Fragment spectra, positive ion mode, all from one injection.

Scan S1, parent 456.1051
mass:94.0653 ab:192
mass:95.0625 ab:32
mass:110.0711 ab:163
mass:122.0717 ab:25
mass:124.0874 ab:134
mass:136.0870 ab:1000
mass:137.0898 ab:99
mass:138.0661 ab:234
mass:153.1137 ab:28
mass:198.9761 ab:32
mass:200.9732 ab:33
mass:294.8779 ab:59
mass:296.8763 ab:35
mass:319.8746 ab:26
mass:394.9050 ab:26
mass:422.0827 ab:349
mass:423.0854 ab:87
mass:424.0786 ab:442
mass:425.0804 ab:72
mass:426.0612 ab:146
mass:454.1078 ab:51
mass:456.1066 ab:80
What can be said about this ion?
Precursor loses CH4O to 424.0786. Low-mass fragments fit 138.0661 C6H8N3O+, 136.0870 C7H10N3+, 124.0874 C6H10N3+, 110.0711 C5H8N3+, 94.0653 C6H8N+. Possible markers: 110.0711 (histidine immonium). No confident formula. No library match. RT = 6.2 min

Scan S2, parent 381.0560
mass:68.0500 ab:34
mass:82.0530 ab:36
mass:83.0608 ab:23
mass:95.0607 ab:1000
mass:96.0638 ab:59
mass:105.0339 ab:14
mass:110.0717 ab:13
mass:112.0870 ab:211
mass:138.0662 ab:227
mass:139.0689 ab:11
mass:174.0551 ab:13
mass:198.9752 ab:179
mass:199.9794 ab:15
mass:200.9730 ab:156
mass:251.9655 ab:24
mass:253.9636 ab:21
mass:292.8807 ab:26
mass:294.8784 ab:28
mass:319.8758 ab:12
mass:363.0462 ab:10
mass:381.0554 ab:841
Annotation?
Likely COc1ccc(CC(=NO)C(=O)NCCc2c[nH]cn2)cc1Br (C15H17BrN4O3, [M+H]+). Confidence 0.76. RT = 5.7 min.
Fragment ions: 381.0554: C15H18BrN4O3+ precursor; 198.9752: C8H8BrO+ (*Cc1ccc(OC)c(Br)c1); 138.0662: C6H8N3O+ (*C(=O)NCCc1c[nH]cn1); 112.0870: C5H10N3+ (*NCCc1c[nH]cn1); 95.0607: C5H7N2+ (*CCc1c[nH]cn1)
Ranked candidates for C15H17BrN4O3 [M+H]+: COc1ccc(CC(=NO)C(=O)NCCc2c[nH]cn2)cc1Br, p=76%; something else, p=24%

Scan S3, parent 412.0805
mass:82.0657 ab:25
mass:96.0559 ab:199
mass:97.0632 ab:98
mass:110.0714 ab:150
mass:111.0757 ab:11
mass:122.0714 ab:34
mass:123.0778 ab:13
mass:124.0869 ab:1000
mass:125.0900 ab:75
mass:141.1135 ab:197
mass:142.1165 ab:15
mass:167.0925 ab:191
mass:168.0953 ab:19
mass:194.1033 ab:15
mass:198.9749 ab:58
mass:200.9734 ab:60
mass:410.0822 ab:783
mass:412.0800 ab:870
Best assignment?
Low-mass fragments fit 167.0925 C7H11N4O+, 141.1135 C6H13N4+, 124.0869 C6H10N3+, 110.0714 C5H8N3+, 96.0559 C4H6N3+. No confident formula. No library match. RT = 6.1 min

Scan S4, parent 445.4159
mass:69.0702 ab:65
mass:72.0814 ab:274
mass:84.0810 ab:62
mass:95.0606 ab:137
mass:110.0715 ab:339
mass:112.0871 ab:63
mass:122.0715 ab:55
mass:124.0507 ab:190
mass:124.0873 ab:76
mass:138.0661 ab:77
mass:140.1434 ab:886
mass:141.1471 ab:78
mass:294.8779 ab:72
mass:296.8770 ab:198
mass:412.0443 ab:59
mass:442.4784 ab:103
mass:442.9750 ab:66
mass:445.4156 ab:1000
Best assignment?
Low-mass fragments fit 140.1434 C9H18N+, 138.0661 C6H8N3O+, 124.0873 C6H10N3+, 124.0507 C5H6N3O+, 122.0715 C6H8N3+, 112.0871 C5H10N3+, 110.0715 C5H8N3+, 95.0606 C5H7N2+, 84.0810 C5H10N+, 69.0702 C5H9+. Possible markers: 110.0715 (histidine immonium). No confident formula. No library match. RT = 6.2 min

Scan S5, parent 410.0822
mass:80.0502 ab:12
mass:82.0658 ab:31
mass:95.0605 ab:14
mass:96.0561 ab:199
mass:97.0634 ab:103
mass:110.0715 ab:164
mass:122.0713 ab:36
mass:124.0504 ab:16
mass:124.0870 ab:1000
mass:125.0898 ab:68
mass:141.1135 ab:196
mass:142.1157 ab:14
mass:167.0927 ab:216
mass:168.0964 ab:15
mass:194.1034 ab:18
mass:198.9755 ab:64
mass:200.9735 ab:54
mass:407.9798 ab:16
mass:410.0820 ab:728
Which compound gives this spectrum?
Low-mass fragments fit 167.0927 C7H11N4O+, 141.1135 C6H13N4+, 124.0870 C6H10N3+, 110.0715 C5H8N3+, 96.0561 C4H6N3+. Possible markers: 110.0715 (histidine immonium). No confident formula. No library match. RT = 6.1 min

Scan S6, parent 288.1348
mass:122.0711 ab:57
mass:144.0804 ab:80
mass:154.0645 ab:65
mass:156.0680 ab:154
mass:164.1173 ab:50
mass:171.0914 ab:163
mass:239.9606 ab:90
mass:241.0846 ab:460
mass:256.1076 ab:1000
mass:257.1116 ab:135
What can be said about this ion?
Precursor loses CH4O to 256.1076. Low-mass fragments fit 171.0914 C11H11N2+, 144.0804 C10H10N+, 122.0711 C6H8N3+. Formula candidates: C15H18N3O3+ 0.28. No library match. RT = 6.2 min

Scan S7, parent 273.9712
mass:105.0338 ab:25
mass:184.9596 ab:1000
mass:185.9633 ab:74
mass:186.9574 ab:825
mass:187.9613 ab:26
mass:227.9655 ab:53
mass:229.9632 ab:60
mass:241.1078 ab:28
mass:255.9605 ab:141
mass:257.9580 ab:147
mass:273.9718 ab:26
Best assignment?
Likely inorganic or metal-containing ion. Confidence 0.80. RT = 5.7 min

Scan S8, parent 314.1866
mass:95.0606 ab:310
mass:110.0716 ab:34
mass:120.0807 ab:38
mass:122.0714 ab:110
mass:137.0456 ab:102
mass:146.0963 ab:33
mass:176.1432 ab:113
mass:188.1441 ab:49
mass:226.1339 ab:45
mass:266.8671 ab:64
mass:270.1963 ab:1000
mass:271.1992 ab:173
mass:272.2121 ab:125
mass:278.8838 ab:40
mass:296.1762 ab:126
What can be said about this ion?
Precursor loses H2O to 296.1762, CO2 to 270.1963. Formula candidates: C18H24N3O2+ 0.64. If right, neutral C18H23N3O2, [M+H]+. Under C18H24N3O2+: main product ions: 296.1762 C18H22N3O+, 270.1963 C17H24N3+, 226.1339 C14H16N3+, 188.1441 C13H18N+, 176.1432 C12H18N+, 122.0714 C6H8N3+, 95.0606 C5H7N2+. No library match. RT = 6.2 min

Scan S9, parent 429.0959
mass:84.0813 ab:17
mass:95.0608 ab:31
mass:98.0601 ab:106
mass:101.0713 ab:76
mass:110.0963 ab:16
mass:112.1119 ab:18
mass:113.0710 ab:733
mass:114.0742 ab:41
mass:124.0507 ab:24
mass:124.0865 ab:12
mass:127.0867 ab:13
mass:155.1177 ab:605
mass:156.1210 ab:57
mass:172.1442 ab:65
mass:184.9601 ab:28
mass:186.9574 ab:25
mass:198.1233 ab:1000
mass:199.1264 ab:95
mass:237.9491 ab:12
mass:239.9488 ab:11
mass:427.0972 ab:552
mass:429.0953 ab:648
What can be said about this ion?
Low-mass fragments fit 172.1442 C8H18N3O+, 155.1177 C8H15N2O+, 113.0710 C5H9N2O+, 101.0713 C4H9N2O+, 98.0601 C5H8NO+. No confident formula. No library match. RT = 6.1 min

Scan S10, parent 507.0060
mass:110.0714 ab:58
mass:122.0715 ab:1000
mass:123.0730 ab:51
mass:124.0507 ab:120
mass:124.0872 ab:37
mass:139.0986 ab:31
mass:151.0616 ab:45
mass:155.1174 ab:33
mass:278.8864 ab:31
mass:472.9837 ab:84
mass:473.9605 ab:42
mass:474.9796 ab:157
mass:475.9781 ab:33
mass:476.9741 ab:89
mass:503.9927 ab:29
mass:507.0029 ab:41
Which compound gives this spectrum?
Precursor loses CH4O to 474.9796. Low-mass fragments fit 124.0507 C5H6N3O+, 122.0715 C6H8N3+, 110.0714 C5H8N3+. No confident formula. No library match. RT = 6.2 min

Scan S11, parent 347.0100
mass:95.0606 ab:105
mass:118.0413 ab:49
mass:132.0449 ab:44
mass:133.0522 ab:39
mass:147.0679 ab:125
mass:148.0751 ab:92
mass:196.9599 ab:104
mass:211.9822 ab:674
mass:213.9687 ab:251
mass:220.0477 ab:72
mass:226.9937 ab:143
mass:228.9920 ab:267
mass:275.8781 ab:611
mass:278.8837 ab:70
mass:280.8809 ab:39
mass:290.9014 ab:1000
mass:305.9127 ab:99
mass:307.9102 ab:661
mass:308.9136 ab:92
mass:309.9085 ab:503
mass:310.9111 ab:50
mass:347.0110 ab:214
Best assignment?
Likely inorganic or metal-containing ion. Confidence 0.80. RT = 6.1 min

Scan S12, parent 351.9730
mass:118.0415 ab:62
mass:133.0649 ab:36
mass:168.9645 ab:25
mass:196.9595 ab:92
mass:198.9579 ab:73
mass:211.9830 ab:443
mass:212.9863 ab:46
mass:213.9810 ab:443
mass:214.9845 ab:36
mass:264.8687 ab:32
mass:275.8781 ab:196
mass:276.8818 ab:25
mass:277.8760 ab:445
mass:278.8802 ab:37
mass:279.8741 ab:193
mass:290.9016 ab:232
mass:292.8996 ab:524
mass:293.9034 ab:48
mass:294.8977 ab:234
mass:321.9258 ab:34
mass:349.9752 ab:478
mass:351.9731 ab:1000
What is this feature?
Likely inorganic or metal-containing ion. Confidence 0.80. RT = 6.2 min

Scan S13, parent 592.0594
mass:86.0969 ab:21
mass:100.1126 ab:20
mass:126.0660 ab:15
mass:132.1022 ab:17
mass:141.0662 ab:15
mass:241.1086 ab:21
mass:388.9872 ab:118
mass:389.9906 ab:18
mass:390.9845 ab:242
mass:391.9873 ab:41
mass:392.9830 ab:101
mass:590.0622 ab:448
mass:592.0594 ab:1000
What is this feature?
Likely inorganic or metal-containing ion. Confidence 0.80. RT = 5.6 min

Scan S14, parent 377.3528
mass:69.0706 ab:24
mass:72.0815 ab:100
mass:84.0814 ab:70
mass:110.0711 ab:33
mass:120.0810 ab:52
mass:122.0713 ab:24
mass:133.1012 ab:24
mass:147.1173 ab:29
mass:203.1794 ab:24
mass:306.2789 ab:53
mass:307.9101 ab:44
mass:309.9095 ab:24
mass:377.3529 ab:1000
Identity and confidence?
A weak lead: FA 20:3 amide of putrescine, C24H44N2O, [M+H]+. Confidence 0.55. RT = 6.3 min.
Fragment ions: 377.3529: C24H45N2O+ precursor; 306.2789: C20H36NO+ loss of C4H9N; 203.1794: C15H23+ loss of C9H22N2O; 147.1173: C11H15+; 133.1012: C10H13+; 120.0810: C8H10N+; 84.0814: C5H10N+; 72.0815: C4H10N+; 69.0706: C5H9+

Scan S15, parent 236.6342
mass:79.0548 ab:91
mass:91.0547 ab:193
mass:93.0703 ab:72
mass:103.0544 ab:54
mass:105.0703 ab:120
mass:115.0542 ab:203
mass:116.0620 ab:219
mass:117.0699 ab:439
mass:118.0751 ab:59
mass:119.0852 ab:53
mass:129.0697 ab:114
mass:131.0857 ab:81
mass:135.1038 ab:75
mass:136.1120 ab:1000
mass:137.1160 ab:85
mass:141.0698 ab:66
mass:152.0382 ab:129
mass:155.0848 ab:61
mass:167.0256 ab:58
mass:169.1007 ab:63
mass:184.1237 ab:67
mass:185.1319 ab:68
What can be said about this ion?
No confident formula. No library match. RT = 5.8 min

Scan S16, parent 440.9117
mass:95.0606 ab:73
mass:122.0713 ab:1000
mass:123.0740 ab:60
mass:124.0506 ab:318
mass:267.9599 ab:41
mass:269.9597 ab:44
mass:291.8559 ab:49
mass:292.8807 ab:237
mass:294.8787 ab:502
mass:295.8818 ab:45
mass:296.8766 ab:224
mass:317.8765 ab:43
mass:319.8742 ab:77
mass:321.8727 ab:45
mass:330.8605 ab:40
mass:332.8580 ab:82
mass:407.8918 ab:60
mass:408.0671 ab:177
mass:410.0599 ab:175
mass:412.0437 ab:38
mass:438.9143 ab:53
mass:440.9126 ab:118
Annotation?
Likely inorganic or metal-containing ion. Confidence 0.80. RT = 6.1 min

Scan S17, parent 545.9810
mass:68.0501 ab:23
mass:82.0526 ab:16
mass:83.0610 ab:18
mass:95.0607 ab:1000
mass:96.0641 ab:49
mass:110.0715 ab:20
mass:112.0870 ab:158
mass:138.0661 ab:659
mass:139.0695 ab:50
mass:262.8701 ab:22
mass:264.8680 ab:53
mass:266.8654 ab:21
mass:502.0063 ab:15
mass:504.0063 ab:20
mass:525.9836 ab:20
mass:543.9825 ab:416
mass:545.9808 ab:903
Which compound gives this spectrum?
Low-mass fragments fit 138.0661 C6H8N3O+, 112.0870 C5H10N3+, 95.0607 C5H7N2+. No confident formula. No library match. RT = 5.6 min

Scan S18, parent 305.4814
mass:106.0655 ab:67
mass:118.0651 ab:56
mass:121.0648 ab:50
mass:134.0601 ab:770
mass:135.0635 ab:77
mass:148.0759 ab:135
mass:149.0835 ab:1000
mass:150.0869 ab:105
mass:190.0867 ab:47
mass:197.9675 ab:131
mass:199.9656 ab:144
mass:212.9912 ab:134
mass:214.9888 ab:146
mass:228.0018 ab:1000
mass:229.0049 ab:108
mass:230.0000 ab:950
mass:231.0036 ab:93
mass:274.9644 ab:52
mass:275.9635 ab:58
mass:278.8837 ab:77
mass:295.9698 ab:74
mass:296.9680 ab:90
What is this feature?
No confident formula. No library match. RT = 5.6 min

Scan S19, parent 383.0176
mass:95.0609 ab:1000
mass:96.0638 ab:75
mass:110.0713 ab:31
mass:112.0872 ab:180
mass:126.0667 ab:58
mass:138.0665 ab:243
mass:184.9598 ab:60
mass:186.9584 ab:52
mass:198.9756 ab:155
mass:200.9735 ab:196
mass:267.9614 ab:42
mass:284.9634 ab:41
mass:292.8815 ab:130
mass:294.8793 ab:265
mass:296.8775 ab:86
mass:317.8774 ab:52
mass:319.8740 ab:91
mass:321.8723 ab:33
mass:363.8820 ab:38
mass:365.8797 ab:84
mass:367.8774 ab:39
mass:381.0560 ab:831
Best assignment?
Low-mass fragments fit 138.0665 C6H8N3O+, 112.0872 C5H10N3+, 95.0609 C5H7N2+. No confident formula. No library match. RT = 5.7 min

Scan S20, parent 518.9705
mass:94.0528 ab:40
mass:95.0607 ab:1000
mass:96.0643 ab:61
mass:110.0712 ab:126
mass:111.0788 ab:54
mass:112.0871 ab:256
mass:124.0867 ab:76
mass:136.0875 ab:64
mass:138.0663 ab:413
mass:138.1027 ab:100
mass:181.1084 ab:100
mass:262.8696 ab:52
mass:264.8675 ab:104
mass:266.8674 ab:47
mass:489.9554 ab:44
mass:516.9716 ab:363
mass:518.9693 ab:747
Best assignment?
Low-mass fragments fit 138.1027 C7H12N3+, 138.0663 C6H8N3O+, 124.0867 C6H10N3+, 112.0871 C5H10N3+, 110.0712 C5H8N3+, 95.0607 C5H7N2+. No confident formula. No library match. RT = 5.9 min

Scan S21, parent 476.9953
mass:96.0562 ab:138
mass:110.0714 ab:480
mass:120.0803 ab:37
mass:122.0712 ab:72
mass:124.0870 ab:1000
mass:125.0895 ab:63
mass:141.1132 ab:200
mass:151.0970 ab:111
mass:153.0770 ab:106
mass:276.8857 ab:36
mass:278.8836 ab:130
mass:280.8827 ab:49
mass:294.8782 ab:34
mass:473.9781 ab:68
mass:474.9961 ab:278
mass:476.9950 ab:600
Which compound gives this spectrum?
Low-mass fragments fit 153.0770 C6H9N4O+, 141.1132 C6H13N4+, 124.0870 C6H10N3+, 122.0712 C6H8N3+, 110.0714 C5H8N3+. Possible markers: 110.0714 (histidine immonium). No confident formula. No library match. RT = 6.0 min

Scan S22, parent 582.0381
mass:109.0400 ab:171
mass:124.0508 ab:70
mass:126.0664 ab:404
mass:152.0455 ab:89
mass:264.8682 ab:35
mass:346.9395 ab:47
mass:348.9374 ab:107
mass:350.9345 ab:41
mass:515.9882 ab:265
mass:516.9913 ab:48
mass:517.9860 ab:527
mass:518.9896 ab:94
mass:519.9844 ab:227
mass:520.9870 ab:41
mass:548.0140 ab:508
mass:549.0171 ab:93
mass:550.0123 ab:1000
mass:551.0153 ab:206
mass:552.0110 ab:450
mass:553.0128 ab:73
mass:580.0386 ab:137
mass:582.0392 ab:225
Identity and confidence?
Precursor loses CH4O to 550.0123. Low-mass fragments fit 152.0455 C6H6N3O2+, 126.0664 C5H8N3O+, 124.0508 C5H6N3O+, 109.0400 C5H5N2O+. No confident formula. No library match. RT = 5.6 min

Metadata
Sample origin: Pseudoceratina (sponge)
This injection: method: C18 reversed phase, positive ESI, Bruker ImpactII Qq-TOF; extract: dichloromethane-methanol (1:1); material: frozen sponge tissue
Title: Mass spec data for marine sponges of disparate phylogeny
Tags: Marine sponge, Natural products
Accession: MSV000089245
